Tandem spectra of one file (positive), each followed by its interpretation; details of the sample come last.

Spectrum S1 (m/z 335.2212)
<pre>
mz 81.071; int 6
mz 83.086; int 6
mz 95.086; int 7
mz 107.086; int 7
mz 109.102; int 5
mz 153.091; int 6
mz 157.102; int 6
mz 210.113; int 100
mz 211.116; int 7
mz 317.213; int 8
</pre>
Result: Likely formula C20H30O4 ([M+H]+, ion C20H31O4+). Much of the strong signal is not assigned to this ion. Observed at 225 s.

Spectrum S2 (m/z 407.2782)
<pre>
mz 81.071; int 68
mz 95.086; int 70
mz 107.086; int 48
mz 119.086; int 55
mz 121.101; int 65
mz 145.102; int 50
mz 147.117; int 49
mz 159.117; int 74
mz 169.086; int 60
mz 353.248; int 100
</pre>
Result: Likely formula C24H38O5 ([M+H]+, ion C24H39O5+). Observed at 226 s.
Peak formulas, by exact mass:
  m/z 353.248 C24H33O2+ (3 H2O lost)
  m/z 169.086 C9H13O3+
  m/z 159.117 C12H15+
  m/z 147.117 C11H15+
  m/z 145.102 C11H13+
  m/z 121.101 C9H13+
  m/z 119.086 C9H11+
  m/z 107.086 C8H11+
  m/z 95.086 C7H11+
  m/z 81.071 C6H9+

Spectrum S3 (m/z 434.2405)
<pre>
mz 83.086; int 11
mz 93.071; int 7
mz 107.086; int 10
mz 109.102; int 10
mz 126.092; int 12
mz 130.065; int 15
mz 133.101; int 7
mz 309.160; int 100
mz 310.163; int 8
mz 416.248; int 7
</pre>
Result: Small ions: 133.101 C10H13+, 130.065 C9H8N+, 126.092 C7H12NO+, 109.102 C8H13+, 107.086 C8H11+, 93.071 C7H9+, 83.086 C6H11+. Observed at 226 s.

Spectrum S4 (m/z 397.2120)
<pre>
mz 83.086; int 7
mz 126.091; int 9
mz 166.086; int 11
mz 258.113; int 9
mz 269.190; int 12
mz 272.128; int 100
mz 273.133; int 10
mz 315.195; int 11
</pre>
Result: Formula candidates: C23H29N2O4+ (70% of fragment height). The first would be C23H28N2O4 as [M+H]+. Assuming C23H29N2O4+: fragment formulas: 315.195 C20H27O3+, 272.128 C16H18NO3+, 269.190 C19H25O+, 258.113 C15H16NO3+, 166.086 C9H12NO2+, 126.091 C7H12NO+, 83.086 C6H11+. Observed at 230 s.

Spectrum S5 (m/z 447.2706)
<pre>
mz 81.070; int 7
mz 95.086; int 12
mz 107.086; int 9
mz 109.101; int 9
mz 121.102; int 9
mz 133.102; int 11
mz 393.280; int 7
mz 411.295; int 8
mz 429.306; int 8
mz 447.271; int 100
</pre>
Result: Likely formula C24H40O6 ([M+Na]+, ion C24H40NaO6+). Observed at 233 s.
Peak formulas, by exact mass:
  m/z 447.271 C24H40NaO6+ (precursor)
  m/z 133.102 C10H13+
  m/z 121.102 C9H13+
  m/z 109.101 C8H13+
  m/z 107.086 C8H11+
  m/z 95.086 C7H11+
  m/z 81.070 C6H9+

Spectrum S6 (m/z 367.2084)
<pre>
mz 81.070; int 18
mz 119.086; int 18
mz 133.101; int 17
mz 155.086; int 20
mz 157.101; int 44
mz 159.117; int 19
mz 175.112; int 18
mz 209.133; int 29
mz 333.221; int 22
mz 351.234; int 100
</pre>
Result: Tentative composition C18H32NaO6+. A better scan would help confirm this. Observed at 234 s.
Peak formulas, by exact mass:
  m/z 209.133 C16H17+ (C2H15NaO6 lost)
  m/z 175.112 C12H15O+ (C6H17NaO5 lost)
  m/z 159.117 C12H15+
  m/z 157.101 C12H13+
  m/z 155.086 C12H11+
  m/z 133.101 C10H13+
  m/z 119.086 C9H11+
  m/z 81.070 C6H9+

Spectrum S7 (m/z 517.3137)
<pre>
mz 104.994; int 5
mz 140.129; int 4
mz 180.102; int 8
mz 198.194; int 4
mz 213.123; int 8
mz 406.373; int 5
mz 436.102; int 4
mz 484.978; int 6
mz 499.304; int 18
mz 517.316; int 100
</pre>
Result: Tentative composition C28H46NaO7+. A better scan would help confirm this. Observed at 235 s.

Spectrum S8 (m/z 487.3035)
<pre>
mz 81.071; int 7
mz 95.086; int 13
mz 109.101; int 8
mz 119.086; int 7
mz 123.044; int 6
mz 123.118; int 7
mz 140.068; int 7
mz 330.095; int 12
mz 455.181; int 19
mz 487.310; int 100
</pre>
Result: Small ions: 123.044 C7H7O2+, 119.086 C9H11+, 109.101 C8H13+, 95.086 C7H11+. Observed at 237 s.

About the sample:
Source: Rattus norvegicus
Instrument: Q Exactive
Preparation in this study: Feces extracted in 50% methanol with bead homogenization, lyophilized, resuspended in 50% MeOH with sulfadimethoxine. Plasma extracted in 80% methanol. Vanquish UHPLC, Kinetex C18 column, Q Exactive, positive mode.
Run details: material: feces; time: time point 2; extract: methanol-water methanol-water (1:1); treatment: control diet; strain: Sprague Dawley; method: C18 reverse phase, positive mode, Q Exactive; latitude and longitude as deposited: 42.06 N, 87.67 W
Title: ONR Primary - Stool and Plasma
